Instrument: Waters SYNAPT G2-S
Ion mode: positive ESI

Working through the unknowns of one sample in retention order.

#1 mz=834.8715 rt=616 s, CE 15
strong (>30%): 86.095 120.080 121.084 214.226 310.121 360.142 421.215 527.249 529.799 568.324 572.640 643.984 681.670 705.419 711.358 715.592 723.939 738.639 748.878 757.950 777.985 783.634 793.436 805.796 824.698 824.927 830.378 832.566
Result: No annotation. The spectrum may be mixed.

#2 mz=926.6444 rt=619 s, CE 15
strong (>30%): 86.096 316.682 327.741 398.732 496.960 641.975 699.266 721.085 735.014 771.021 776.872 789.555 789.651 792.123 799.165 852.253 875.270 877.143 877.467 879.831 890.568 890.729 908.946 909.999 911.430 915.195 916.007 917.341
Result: No confident match or formula. The spectrum may be mixed.

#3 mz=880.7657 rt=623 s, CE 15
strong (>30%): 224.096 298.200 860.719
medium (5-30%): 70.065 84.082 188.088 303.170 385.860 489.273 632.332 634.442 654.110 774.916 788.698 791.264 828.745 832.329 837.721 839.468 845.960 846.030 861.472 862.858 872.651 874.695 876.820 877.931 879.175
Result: Unknown. The spectrum may be mixed.
